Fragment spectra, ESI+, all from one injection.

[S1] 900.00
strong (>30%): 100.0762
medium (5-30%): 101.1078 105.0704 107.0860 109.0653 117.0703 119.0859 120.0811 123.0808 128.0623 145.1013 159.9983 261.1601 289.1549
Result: By mass alone: 120.0811 C8H10N+, 119.0859 C9H11+, 117.0703 C9H9+, 109.0653 C7H9O+, 107.0860 C8H11+, 105.0704 C8H9+, 101.1078 C5H13N2+, 100.0762 C5H10NO+. Elutes at 602 s.

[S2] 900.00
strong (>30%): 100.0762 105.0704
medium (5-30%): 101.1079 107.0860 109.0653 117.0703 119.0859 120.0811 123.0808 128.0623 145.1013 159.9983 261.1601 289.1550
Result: By mass alone: 120.0811 C8H10N+, 119.0859 C9H11+, 117.0703 C9H9+, 109.0653 C7H9O+, 107.0860 C8H11+, 105.0704 C8H9+, 101.1079 C5H13N2+, 100.0762 C5H10NO+. Elutes at 603 s.

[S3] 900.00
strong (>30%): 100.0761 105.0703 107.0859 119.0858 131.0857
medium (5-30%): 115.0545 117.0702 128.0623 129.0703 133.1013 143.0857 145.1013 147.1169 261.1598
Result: By mass alone: 145.1013 C11H13+, 133.1013 C10H13+, 131.0857 C10H11+, 119.0858 C9H11+, 117.0702 C9H9+, 107.0859 C8H11+, 105.0703 C8H9+, 100.0761 C5H10NO+. Elutes at 597 s.

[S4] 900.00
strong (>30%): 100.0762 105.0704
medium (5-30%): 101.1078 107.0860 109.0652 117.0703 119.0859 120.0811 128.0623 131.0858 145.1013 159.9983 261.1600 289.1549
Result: By mass alone: 120.0811 C8H10N+, 119.0859 C9H11+, 117.0703 C9H9+, 109.0652 C7H9O+, 107.0860 C8H11+, 105.0704 C8H9+, 101.1078 C5H13N2+, 100.0762 C5H10NO+. Elutes at 600 s.

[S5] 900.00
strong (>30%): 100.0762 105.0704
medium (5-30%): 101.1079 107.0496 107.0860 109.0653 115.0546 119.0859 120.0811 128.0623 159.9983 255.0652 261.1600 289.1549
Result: By mass alone: 120.0811 C8H10N+, 119.0859 C9H11+, 109.0653 C7H9O+, 107.0860 C8H11+, 107.0496 C7H7O+, 105.0704 C8H9+, 101.1079 C5H13N2+, 100.0762 C5H10NO+. Commonly read as 120.0811 (phenylalanine immonium), though other structures fit. Elutes at 605 s.

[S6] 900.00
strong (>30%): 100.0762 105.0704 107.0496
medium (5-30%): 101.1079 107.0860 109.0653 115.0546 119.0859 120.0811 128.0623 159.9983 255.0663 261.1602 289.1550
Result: By mass alone: 120.0811 C8H10N+, 119.0859 C9H11+, 109.0653 C7H9O+, 107.0860 C8H11+, 107.0496 C7H7O+, 105.0704 C8H9+, 101.1079 C5H13N2+, 100.0762 C5H10NO+. Commonly read as 120.0811 (phenylalanine immonium), though other structures fit. Elutes at 605 s.

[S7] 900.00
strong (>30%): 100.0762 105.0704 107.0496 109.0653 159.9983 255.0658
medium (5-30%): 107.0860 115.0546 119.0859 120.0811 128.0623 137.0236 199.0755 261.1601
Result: By mass alone: 120.0811 C8H10N+, 119.0859 C9H11+, 115.0546 C9H7+, 109.0653 C7H9O+, 107.0860 C8H11+, 107.0496 C7H7O+, 105.0704 C8H9+, 100.0762 C5H10NO+. Commonly read as 120.0811 (phenylalanine immonium), though other structures fit. Elutes at 608 s.

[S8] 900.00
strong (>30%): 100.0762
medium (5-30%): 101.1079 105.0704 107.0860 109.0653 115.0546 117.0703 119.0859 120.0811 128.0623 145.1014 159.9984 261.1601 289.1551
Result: By mass alone: 145.1014 C11H13+, 120.0811 C8H10N+, 119.0859 C9H11+, 109.0653 C7H9O+, 107.0860 C8H11+, 105.0704 C8H9+, 101.1079 C5H13N2+, 100.0762 C5H10NO+. Elutes at 603 s.

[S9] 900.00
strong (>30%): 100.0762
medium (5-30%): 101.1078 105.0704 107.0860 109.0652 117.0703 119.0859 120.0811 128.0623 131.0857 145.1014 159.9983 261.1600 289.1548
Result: By mass alone: 145.1014 C11H13+, 120.0811 C8H10N+, 119.0859 C9H11+, 109.0652 C7H9O+, 107.0860 C8H11+, 105.0704 C8H9+, 101.1078 C5H13N2+, 100.0762 C5H10NO+. Elutes at 602 s.

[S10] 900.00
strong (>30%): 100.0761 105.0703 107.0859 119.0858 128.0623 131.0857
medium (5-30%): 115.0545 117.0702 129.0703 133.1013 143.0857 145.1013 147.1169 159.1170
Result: By mass alone: 145.1013 C11H13+, 133.1013 C10H13+, 131.0857 C10H11+, 119.0858 C9H11+, 117.0702 C9H9+, 107.0859 C8H11+, 105.0703 C8H9+, 100.0761 C5H10NO+. Elutes at 596 s.

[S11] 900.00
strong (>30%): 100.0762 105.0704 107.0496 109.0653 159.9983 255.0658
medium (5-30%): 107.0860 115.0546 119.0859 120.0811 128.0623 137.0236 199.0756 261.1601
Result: By mass alone: 120.0811 C8H10N+, 119.0859 C9H11+, 115.0546 C9H7+, 109.0653 C7H9O+, 107.0860 C8H11+, 107.0496 C7H7O+, 105.0704 C8H9+, 100.0762 C5H10NO+. Commonly read as 120.0811 (phenylalanine immonium), though other structures fit. Elutes at 607 s.

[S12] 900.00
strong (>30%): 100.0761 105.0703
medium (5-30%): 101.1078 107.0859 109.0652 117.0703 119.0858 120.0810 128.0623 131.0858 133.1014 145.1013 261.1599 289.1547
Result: By mass alone: 131.0858 C10H11+, 119.0858 C9H11+, 117.0703 C9H9+, 109.0652 C7H9O+, 107.0859 C8H11+, 105.0703 C8H9+, 101.1078 C5H13N2+, 100.0761 C5H10NO+. Elutes at 600 s.

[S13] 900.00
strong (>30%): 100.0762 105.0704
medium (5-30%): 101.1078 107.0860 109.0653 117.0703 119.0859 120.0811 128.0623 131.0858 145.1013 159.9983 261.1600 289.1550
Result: By mass alone: 120.0811 C8H10N+, 119.0859 C9H11+, 117.0703 C9H9+, 109.0653 C7H9O+, 107.0860 C8H11+, 105.0704 C8H9+, 101.1078 C5H13N2+, 100.0762 C5H10NO+. Elutes at 601 s.

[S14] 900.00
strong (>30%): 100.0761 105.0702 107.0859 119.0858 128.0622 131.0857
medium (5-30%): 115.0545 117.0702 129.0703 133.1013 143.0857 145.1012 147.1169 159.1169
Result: By mass alone: 145.1012 C11H13+, 133.1013 C10H13+, 131.0857 C10H11+, 119.0858 C9H11+, 117.0702 C9H9+, 107.0859 C8H11+, 105.0702 C8H9+, 100.0761 C5H10NO+. Elutes at 595 s.

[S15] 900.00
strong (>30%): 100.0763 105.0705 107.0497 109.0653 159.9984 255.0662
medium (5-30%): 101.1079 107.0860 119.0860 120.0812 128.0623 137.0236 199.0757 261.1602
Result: By mass alone: 120.0812 C8H10N+, 119.0860 C9H11+, 109.0653 C7H9O+, 107.0860 C8H11+, 107.0497 C7H7O+, 105.0705 C8H9+, 101.1079 C5H13N2+, 100.0763 C5H10NO+. Commonly read as 120.0812 (phenylalanine immonium), though other structures fit. Elutes at 606 s.

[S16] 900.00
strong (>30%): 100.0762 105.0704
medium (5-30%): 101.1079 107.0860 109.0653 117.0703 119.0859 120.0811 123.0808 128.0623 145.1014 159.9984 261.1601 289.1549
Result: By mass alone: 145.1014 C11H13+, 120.0811 C8H10N+, 119.0859 C9H11+, 109.0653 C7H9O+, 107.0860 C8H11+, 105.0704 C8H9+, 101.1079 C5H13N2+, 100.0762 C5H10NO+. Elutes at 604 s.

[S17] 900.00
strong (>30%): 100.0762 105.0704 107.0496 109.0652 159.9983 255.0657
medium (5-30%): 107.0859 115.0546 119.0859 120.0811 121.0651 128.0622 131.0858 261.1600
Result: By mass alone: 120.0811 C8H10N+, 119.0859 C9H11+, 115.0546 C9H7+, 109.0652 C7H9O+, 107.0859 C8H11+, 107.0496 C7H7O+, 105.0704 C8H9+, 100.0762 C5H10NO+. Commonly read as 120.0811 (phenylalanine immonium), though other structures fit. Elutes at 608 s.

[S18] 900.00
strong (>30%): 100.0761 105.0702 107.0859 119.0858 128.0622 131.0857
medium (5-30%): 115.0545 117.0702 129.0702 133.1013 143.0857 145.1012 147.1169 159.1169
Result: By mass alone: 145.1012 C11H13+, 133.1013 C10H13+, 131.0857 C10H11+, 119.0858 C9H11+, 117.0702 C9H9+, 107.0859 C8H11+, 105.0702 C8H9+, 100.0761 C5H10NO+. Elutes at 596 s.

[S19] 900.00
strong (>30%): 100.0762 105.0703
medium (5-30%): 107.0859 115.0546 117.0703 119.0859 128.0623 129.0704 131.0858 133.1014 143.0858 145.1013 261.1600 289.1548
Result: By mass alone: 145.1013 C11H13+, 133.1014 C10H13+, 131.0858 C10H11+, 119.0859 C9H11+, 117.0703 C9H9+, 107.0859 C8H11+, 105.0703 C8H9+, 100.0762 C5H10NO+. Elutes at 598 s.

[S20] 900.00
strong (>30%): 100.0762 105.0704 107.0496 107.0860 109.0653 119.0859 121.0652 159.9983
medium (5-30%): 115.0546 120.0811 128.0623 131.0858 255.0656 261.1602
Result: By mass alone: 121.0652 C8H9O+, 119.0859 C9H11+, 115.0546 C9H7+, 109.0653 C7H9O+, 107.0860 C8H11+, 107.0496 C7H7O+, 105.0704 C8H9+, 100.0762 C5H10NO+. Elutes at 610 s.

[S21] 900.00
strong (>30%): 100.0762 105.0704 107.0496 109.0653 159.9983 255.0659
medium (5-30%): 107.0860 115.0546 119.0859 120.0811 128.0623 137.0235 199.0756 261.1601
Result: By mass alone: 120.0811 C8H10N+, 119.0859 C9H11+, 115.0546 C9H7+, 109.0653 C7H9O+, 107.0860 C8H11+, 107.0496 C7H7O+, 105.0704 C8H9+, 100.0762 C5H10NO+. Commonly read as 120.0811 (phenylalanine immonium), though other structures fit. Elutes at 606 s.

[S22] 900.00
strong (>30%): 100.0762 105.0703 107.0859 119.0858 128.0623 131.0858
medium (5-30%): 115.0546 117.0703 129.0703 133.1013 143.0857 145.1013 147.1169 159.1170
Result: By mass alone: 145.1013 C11H13+, 133.1013 C10H13+, 131.0858 C10H11+, 119.0858 C9H11+, 117.0703 C9H9+, 107.0859 C8H11+, 105.0703 C8H9+, 100.0762 C5H10NO+. Elutes at 594 s.

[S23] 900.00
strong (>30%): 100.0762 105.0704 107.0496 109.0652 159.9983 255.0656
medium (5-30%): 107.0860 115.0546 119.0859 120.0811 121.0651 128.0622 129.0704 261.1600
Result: By mass alone: 121.0651 C8H9O+, 119.0859 C9H11+, 115.0546 C9H7+, 109.0652 C7H9O+, 107.0860 C8H11+, 107.0496 C7H7O+, 105.0704 C8H9+, 100.0762 C5H10NO+. Elutes at 609 s.

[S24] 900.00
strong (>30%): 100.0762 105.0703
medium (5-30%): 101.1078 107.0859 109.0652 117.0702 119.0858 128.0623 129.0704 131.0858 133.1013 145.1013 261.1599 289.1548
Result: By mass alone: 145.1013 C11H13+, 131.0858 C10H11+, 119.0858 C9H11+, 117.0702 C9H9+, 109.0652 C7H9O+, 107.0859 C8H11+, 105.0703 C8H9+, 100.0762 C5H10NO+. Elutes at 599 s.

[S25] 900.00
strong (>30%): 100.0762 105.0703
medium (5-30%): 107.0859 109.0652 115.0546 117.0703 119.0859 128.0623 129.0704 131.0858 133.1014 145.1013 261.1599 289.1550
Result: By mass alone: 145.1013 C11H13+, 133.1014 C10H13+, 131.0858 C10H11+, 119.0859 C9H11+, 117.0703 C9H9+, 107.0859 C8H11+, 105.0703 C8H9+, 100.0762 C5H10NO+. Elutes at 599 s.

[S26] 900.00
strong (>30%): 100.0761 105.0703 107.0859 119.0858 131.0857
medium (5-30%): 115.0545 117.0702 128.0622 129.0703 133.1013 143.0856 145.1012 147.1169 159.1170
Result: By mass alone: 145.1012 C11H13+, 133.1013 C10H13+, 131.0857 C10H11+, 119.0858 C9H11+, 117.0702 C9H9+, 107.0859 C8H11+, 105.0703 C8H9+, 100.0761 C5H10NO+. Elutes at 595 s.

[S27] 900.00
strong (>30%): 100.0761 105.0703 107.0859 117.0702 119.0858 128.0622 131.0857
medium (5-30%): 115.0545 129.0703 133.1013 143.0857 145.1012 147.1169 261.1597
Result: By mass alone: 145.1012 C11H13+, 133.1013 C10H13+, 131.0857 C10H11+, 119.0858 C9H11+, 117.0702 C9H9+, 107.0859 C8H11+, 105.0703 C8H9+, 100.0761 C5H10NO+. Elutes at 597 s.

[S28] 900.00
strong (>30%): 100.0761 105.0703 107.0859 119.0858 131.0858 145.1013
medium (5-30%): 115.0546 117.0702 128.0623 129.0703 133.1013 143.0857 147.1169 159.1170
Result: By mass alone: 145.1013 C11H13+, 133.1013 C10H13+, 131.0858 C10H11+, 119.0858 C9H11+, 117.0702 C9H9+, 107.0859 C8H11+, 105.0703 C8H9+, 100.0761 C5H10NO+. Elutes at 595 s.

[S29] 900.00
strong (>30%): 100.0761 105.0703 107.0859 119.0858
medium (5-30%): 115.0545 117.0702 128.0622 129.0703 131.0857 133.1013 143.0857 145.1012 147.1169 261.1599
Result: By mass alone: 145.1012 C11H13+, 133.1013 C10H13+, 131.0857 C10H11+, 119.0858 C9H11+, 117.0702 C9H9+, 107.0859 C8H11+, 105.0703 C8H9+, 100.0761 C5H10NO+. Elutes at 598 s.

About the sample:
Mass spectrometer: Q Exactive HF
Preparation in this study: Mixture of known natural product standards analysed on a Q Exactive HF with DDA MS/MS or all-ion fragmentation.
Run details: material: mixture of known natural products; method: all ion fragmentation (AIF), Q Exactive HF; run type: standard
Data set: DDA MS/MS and AIF of a mixture of known Natural Products.
